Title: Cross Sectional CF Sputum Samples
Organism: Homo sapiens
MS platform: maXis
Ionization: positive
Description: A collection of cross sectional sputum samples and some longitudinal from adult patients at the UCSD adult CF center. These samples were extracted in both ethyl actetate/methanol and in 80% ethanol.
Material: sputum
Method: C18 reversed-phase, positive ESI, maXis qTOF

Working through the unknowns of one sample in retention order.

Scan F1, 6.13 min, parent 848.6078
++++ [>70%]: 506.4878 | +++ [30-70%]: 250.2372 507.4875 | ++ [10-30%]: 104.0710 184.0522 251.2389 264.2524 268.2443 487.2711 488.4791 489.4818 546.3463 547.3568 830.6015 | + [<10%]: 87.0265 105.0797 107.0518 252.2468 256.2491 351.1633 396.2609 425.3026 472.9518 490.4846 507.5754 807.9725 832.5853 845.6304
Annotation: Ion formula C45H86NO13+; adduct and structure open.

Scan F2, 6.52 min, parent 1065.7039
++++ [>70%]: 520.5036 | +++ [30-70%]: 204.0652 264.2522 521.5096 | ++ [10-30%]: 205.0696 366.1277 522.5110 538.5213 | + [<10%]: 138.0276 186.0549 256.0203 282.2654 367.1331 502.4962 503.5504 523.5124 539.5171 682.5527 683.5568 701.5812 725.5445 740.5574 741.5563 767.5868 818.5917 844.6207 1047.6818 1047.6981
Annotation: C54H101N2O18+; most likely C54H100N2O18 as [M+H]+. No structure assigned. Much of the strong signal is not assigned to this ion.

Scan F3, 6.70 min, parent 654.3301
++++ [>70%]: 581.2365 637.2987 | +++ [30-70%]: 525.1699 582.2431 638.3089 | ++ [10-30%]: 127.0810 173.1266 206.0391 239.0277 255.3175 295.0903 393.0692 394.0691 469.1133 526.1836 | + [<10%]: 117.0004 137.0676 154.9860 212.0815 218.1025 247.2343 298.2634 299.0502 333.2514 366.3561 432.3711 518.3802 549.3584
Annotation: Best ion formula, uncertain: C33H54NO8P2+. The call may need more than this one scan.

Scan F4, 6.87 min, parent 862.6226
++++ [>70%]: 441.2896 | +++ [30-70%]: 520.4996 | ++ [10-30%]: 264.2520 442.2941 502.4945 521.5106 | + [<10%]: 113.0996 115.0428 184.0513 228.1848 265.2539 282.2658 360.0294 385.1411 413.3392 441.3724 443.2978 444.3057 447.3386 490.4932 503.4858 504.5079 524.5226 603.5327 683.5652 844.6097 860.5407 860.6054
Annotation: Likely the lipid Hex2Cer 34:1;O2 (C46H87NO13, [M+H]+). Estimated probability 0.74.
Annotated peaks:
  603.5327: C39H71O4+
  502.4945: C34H64NO+
  441.2896: C27H39NO4+•

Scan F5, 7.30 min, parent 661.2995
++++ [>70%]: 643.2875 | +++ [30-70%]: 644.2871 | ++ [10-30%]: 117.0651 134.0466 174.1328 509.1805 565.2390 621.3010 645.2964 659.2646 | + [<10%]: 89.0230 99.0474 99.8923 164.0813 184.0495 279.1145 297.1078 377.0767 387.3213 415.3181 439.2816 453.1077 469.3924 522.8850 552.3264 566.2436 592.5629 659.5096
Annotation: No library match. No confident formula. Losses from the precursor: H2O to 643.2875. By mass alone: 117.0651 C4H9N2O2+, 89.0230 C3H5O3+.

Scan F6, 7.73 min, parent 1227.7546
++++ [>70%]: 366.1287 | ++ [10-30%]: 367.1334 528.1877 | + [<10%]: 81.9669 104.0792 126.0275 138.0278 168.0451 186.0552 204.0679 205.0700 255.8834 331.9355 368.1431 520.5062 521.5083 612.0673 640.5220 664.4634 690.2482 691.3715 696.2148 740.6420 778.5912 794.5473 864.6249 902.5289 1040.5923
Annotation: Best ion formula, uncertain: C60H111N2O23+. Estimated probability 0.58.
Annotated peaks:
  1040.5923: C50H90NO21+
  902.5289: C42H80NO19+
  864.6249: C49H86NO11+
  740.6420: C44H86NO7+
  368.1431: C28H18N+
  366.1287: C28H16N+
  205.0700: C8H13O6+
  186.0552: C11H8NO2+
  168.0451: C11H6NO+
Ranked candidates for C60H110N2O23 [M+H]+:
  Gb4Cer d18:1/16:0, CCCCCCCCCCCCCC=CC(O)C(COC1OC(CO)C(OC2OC(CO)C(OC3OC(CO)C(O)C(OC4OC(CO)C(O)C(O)C4NC(C)=O)C3O)C(O)C2O)C(O)C1O)NC(=O)CCCCCCCCCCCCCCC 0.22
  GA1 d18:1/16:0, CCCCCCCCCCCCCC=CC(O)C(COC1OC(CO)C(OC2OC(CO)C(OC3OC(CO)C(O)C(OC4OC(CO)C(O)C(O)C4O)C3NC(C)=O)C(O)C2O)C(O)C1O)NC(=O)CCCCCCCCCCCCCCC 0.06
  iGb4Cer d18:1/16:0, CCCCCCCCCCCCCC=CC(O)C(COC1OC(CO)C(OC2OC(CO)C(O)C(OC3OC(CO)C(O)C(OC4OC(CO)C(O)C(O)C4NC(C)=O)C3O)C2O)C(O)C1O)NC(=O)CCCCCCCCCCCCCCC 0.05
  something else 0.67
